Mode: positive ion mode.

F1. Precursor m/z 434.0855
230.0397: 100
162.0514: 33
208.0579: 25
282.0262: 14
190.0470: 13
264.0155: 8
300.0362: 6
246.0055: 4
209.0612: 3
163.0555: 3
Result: Formula candidates: C15H20N3O10S+, score 0.39. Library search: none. Retention 178 s.

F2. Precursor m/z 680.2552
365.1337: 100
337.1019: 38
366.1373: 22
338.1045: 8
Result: Formula candidates: C32H42NO15+, score 0.21. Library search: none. Retention 188 s.

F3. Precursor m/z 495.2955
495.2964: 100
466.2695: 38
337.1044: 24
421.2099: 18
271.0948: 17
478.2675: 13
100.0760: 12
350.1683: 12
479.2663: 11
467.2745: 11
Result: Neutral losses: NH3 to 478.2675. Formula candidates: C25H43N4O4S+, score 0.15. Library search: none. Retention 189 s.

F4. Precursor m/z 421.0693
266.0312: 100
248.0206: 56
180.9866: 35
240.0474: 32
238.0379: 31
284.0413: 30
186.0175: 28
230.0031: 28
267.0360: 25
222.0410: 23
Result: Formula candidates: C18H17N2O8S+, score 0.24. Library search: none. Retention 194 s.

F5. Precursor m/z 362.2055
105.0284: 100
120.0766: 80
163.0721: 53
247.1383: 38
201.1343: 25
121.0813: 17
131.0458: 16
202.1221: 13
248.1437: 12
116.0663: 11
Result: Tentative composition C19H28N3O4+. Confidence 0.55. Retention 200 s.
Assigned peaks: 163.0721 C8H9N3O+• | 131.0458 C7H5N3+• | 105.0284 C2H5N2O3+

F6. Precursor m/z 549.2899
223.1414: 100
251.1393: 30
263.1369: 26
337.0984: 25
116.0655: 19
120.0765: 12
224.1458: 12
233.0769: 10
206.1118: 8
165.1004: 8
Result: Tentative composition C27H41N4O8+. A better scan would help confirm this. Confidence 0.73. Retention 213 s.
Assigned peaks: 337.0984 C15H17N2O7+ | 263.1369 C14H19N2O3+ | 251.1393 C18H19O+ | 223.1414 C12H19N2O2+ | 206.1118 C7H16N3O4+ | 165.1004 C9H13N2O+

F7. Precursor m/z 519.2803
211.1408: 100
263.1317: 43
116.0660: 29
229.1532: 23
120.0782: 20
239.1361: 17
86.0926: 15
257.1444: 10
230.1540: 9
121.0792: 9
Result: Tentative composition C26H39N4O7+. Confidence 0.53. Retention 214 s.
Assigned peaks: 263.1317 C9H19N4O5+ | 257.1444 C7H21N4O6+ | 239.1361 C12H19N2O3+ | 229.1532 C11H21N2O3+ | 211.1408 C11H19N2O2+

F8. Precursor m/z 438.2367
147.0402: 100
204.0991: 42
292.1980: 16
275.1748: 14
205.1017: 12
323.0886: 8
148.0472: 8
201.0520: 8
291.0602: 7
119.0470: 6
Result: [M+H]+ of C25H31N3O4; best candidate, uncertain: Dicoumaroyl Spermidine, O=C(C=Cc1ccc(O)cc1)NCCCCNCCCNC(=O)C=Cc1ccc(O)cc1. Confidence 0.51. Retention 220 s.
Ranked candidates for C25H31N3O4 [M+H]+: Dicoumaroyl Spermidine, O=C(C=Cc1ccc(O)cc1)NCCCCNCCCNC(=O)C=Cc1ccc(O)cc1, p=0.51 | O=C1CC(c2ccc(O)cc2)NCCCN(C(=O)C=Cc2ccc(O)cc2)CCCCN1, p=0.18 | something else, p=0.31
Assigned peaks: 292.1980 C16H26N3O2+ loss of C9H6O2 | 275.1748 C21H23+ loss of C4H9N3O4 | 204.0991 C12H14NO2+ | 201.0520 C12H9O3+ | 147.0402 C7H5N3O+• | 119.0470 C8H7O+

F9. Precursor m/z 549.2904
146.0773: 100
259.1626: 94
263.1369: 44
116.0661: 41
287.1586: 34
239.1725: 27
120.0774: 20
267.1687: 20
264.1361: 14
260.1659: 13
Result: Tentative composition C27H41N4O8+. Confidence 0.63. Retention 223 s.
Assigned peaks: 287.1586 C13H23N2O5+ | 267.1687 C14H23N2O3+ | 264.1361 C18H18NO+ | 263.1369 C14H19N2O3+ | 259.1626 C12H23N2O4+ | 239.1725 C13H23N2O2+

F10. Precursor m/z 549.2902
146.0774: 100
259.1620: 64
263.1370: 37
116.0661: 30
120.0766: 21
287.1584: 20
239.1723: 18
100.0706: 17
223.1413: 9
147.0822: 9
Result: Tentative composition C27H41N4O8+. Confidence 0.63. Retention 224 s.
Assigned peaks: 287.1584 C13H23N2O5+ | 263.1370 C14H19N2O3+ | 259.1620 C12H23N2O4+ | 239.1723 C13H23N2O2+ | 223.1413 C12H19N2O2+

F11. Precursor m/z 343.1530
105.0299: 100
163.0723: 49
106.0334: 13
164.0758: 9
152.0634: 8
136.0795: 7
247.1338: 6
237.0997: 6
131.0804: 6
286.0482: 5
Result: Ion formula C20H23O5+; adduct and structure open. Some main peaks are unassigned, so the spectrum may be mixed. Retention 227 s.

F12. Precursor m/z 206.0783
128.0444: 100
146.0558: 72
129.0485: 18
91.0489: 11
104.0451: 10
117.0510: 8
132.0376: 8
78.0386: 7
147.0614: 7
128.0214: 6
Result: C9H13NNaO3+; most likely C9H13NO3 as [M+Na]+. No structure assigned. A better scan would help confirm this. Confidence 0.75. Retention 231 s.
Assigned peaks: 146.0558 C7H9NNaO+ loss of C2H4O2 | 104.0451 C5H7NNa+ loss of C4H6O3

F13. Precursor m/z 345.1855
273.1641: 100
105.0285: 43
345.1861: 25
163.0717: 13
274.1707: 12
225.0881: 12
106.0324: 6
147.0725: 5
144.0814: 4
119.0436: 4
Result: C15H30NaO7+; most likely C15H30O7 as [M+Na]+. No structure assigned. A better scan would help confirm this. Confidence 0.81. Retention 238 s.
Ranked candidates for C15H30O7 [M+Na]+: CCCCOCCOCCOCCOCCOCCC(=O)O, p=0.21 | CC(O)COC(C)COC(C)COC(C)COCCC(=O)O, p=0.06 | CC(O)COC(C)COC(C)COC(C)COC(C)C(=O)O (in silico), p=0.05 | something else, p=0.68
Assigned peaks: 345.1861 precursor | 273.1641 C12H26NaO5+ loss of C3H4O2

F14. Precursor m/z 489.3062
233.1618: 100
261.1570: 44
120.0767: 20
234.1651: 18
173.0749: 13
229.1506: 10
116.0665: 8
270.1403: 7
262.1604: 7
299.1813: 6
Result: C26H41N4O5+; most likely C26H40N4O5 as [M+H]+. No structure assigned. Confidence 0.77. Retention 244 s.
Assigned peaks: 270.1403 C12H20N3O4+ | 261.1570 C15H21N2O2+ | 233.1618 C14H21N2O+ | 229.1506 C11H21N2O3+

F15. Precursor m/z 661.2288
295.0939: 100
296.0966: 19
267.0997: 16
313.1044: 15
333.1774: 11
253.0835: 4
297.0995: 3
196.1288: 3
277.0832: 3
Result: Tentative composition C36H37O12+. Confidence 0.66. Retention 246 s.
Assigned peaks: 313.1044 C18H17O5+ | 295.0939 C18H15O4+ | 267.0997 C17H15O3+ | 253.0835 C16H13O3+

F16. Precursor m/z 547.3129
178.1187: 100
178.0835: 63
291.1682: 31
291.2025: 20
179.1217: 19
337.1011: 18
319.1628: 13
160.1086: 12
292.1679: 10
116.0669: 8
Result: C28H43N4O7+; most likely C28H42N4O7 as [M+H]+. No structure assigned. A better scan would help confirm this. Confidence 0.78. Retention 249 s.
Assigned peaks: 337.1011 C15H17N2O7+ | 319.1628 C17H23N2O4+ | 292.1679 C20H22NO+ | 291.2025 C17H27N2O2+ | 291.1682 C16H23N2O3+ | 178.0835 C10H12NO2+

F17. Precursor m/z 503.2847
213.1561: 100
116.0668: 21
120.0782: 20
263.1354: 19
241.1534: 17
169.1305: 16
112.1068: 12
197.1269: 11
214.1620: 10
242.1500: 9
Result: C26H39N4O6+; most likely C26H38N4O6 as [M+H]+. No structure assigned. Confidence 0.90. Retention 252 s.
Assigned peaks: 263.1354 C14H19N2O3+ | 241.1534 C12H21N2O3+ | 213.1561 C11H21N2O2+ | 197.1269 C10H17N2O2+ | 169.1305 C9H17N2O+

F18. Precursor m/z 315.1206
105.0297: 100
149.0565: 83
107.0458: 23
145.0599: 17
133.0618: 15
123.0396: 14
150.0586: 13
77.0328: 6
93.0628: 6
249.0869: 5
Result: Ion formula C18H19O5+; adduct and structure open. Some main peaks are unassigned, so the spectrum may be mixed. Retention 256 s.

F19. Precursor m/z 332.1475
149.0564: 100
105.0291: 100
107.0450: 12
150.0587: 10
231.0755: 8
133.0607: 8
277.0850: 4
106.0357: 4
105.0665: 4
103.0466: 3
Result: Tentative composition C18H22NO5+. Another ion of the same compound would help confirm this. Some main peaks are unassigned, so the spectrum may be mixed. Retention 256 s.

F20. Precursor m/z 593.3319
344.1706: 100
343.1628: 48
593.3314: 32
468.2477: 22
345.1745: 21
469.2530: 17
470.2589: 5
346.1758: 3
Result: C33H45N4O6+; most likely C33H44N4O6 as [M+H]+. No structure assigned. Likely class: Tetrapyrroles and derivatives. Confidence 0.74. Retention 265 s.
Ranked candidates for C33H44N4O6 [M+H]+: CCC1=C(C)C(Cc2[nH]c(C=C3N=C(CC4NC(=O)C(C)C4CC)C(C)=C3CCC(=O)O)c(CCC(=O)O)c2C)NC1=O (in silico), p=0.16 | something else, p=0.84
Assigned peaks: 593.3314 precursor | 469.2530 C28H37O6+ loss of C5H8N4 | 468.2477 C31H34NO3+ loss of C2H11N3O3 | 344.1706 C22H22N3O+ | 343.1628 C19H23N2O4+

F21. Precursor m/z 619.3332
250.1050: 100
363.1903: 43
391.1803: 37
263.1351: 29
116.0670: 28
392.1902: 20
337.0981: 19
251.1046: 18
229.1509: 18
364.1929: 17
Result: Formula: undetermined. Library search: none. Retention 266 s.

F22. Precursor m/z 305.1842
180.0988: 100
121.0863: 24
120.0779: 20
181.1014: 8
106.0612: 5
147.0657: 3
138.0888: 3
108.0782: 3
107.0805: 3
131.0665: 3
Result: Formula candidates: C17H25N2O3+, score 0.41. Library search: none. Retention 268 s.

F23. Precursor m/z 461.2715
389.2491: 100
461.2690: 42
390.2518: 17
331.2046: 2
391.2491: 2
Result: C21H42NaO9+; most likely C21H42O9 as [M+Na]+. No structure assigned. Confidence 0.78. Retention 283 s.
Ranked candidates for C21H42O9 [M+Na]+: CC(O)COC(C)COC(C)COC(C)COC(C)COC(C)COCCC(=O)O, p=0.24 | CC(O)COC(C)COC(C)COC(C)COC(C)COC(C)COC(C)C(=O)O (in silico), p=0.11 | something else, p=0.65

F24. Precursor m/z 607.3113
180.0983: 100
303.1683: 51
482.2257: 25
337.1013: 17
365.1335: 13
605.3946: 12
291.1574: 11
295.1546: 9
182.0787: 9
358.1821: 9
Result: C33H43N4O7+; most likely C33H42N4O7 as [M+H]+. No structure assigned. Likely class: Tetrapyrroles and derivatives. A better scan would help confirm this. Confidence 0.82. Retention 284 s.
Assigned peaks: 365.1335 C22H21O5+ | 358.1821 C17H28NO7+ | 303.1683 C17H23N2O3+ | 182.0787 C9H12NO3+

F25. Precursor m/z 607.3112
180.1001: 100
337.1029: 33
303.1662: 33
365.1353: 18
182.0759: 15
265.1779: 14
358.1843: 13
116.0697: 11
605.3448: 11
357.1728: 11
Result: C33H43N4O7+; most likely C33H42N4O7 as [M+H]+. No structure assigned. Likely class: Tetrapyrroles and derivatives. A better scan would help confirm this. Confidence 0.82. Retention 285 s.
Assigned peaks: 365.1353 C22H21O5+ | 357.1728 C15H25N4O6+ | 337.1029 C20H17O5+ | 303.1662 C17H23N2O3+ | 265.1779 C16H25O3+ | 182.0759 C4H12N3O5+ | 180.1001 C10H14NO2+ | 116.0697 C5H10NO2+

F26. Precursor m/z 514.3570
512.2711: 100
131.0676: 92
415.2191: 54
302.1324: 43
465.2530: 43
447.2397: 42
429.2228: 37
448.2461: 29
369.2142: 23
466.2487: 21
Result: Tentative composition C24H52NO10+. Another ion of the same compound would help confirm this. Some main peaks are unassigned, so the spectrum may be mixed. Retention 302 s.

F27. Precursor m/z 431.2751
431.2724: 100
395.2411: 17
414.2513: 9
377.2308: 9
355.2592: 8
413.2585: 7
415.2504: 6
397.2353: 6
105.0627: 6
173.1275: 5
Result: Tentative composition C24H40NaO5+. A better scan would help confirm this. Retention 304 s.

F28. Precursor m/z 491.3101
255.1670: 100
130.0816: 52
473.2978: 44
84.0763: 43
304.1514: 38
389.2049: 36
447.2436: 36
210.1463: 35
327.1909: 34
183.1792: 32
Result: Tentative composition C27H43N2O6+. Confidence 0.55. Retention 309 s.
Ranked candidates for C27H42N2O6 [M+H]+: CC12CCC(=O)C=C1CCC1C2C(O)CC2(C)C1CCC2(O)C(=O)COC(=O)C(N)CCCCN, p=0.22 | something else, p=0.78
Assigned peaks: 473.2978 C27H41N2O5+ loss of H2O | 447.2436 C24H35N2O6+ loss of C3H8 | 389.2049 C21H29N2O5+ loss of C6H14O | 327.1909 C21H27O3+ loss of C6H16N2O3 | 304.1514 C17H22NO4+ loss of C10H21NO2 | 255.1670 C13H23N2O3+ | 210.1463 C12H20NO2+

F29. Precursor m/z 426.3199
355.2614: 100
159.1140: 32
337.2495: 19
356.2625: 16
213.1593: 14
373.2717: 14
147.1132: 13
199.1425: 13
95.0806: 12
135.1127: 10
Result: C24H44NO5+; most likely C24H40O5 as [M+NH4]+. No structure assigned. A better scan would help confirm this. Confidence 0.84. Retention 314 s.
Ranked candidates for C24H40O5 [M+NH4]+: Muricholic acid, CC(CCC(=O)O)C1CCC2C3C(O)C(O)C4CC(O)CCC4(C)C3CCC12C, p=0.29 | 1beta,3alpha,7alpha-Trihydroxy-5beta-cholan-24-oic Acid, CC(CCC(=O)O)C1CCC2C3C(O)CC4CC(O)CC(O)C4(C)C3CCC12C, p=0.06 | CC(CCC(=O)O)C1CC(O)C2C3CCC4CC(O)CCC4(C)C3C(O)CC12C, p=0.04 | avicholic acid, CC(CCC(=O)O)C1C(O)CC2C3C(O)CC4CC(O)CCC4(C)C3CCC21C, p=0.04 | 1,3,12-Trihydroxycholan-24-oic acid, CC(CCC(=O)O)C1CCC2C3CCC4CC(O)CC(O)C4(C)C3CC(O)C12C, p=0.04 | something else, p=0.53
Assigned peaks: 373.2717 C24H37O3+ loss of 2 H2O + NH3 | 355.2614 C24H35O2+ loss of H9NO3 | 337.2495 C24H33O+ loss of H11NO4 | 159.1140 C12H15+

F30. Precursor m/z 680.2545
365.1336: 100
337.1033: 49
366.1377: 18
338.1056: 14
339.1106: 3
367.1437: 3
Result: Formula candidates: C32H42NO15+, score 0.28. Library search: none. Retention 317 s.

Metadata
Organism: Mus musculus
MS platform: maXis
Preparation in this study: Feces extracted overnight in 70:30 methanol-water, homogenized; C18 HPLC or UPLC with water-acetonitrile 0.1% formic acid gradient; Bruker maXis qTOF, positive-ion data-dependent MS/MS.
Material: feces
Strain: C57BL/6NHsd
Project: Letrozole Treated Mice Fecal Metabolome
Accession: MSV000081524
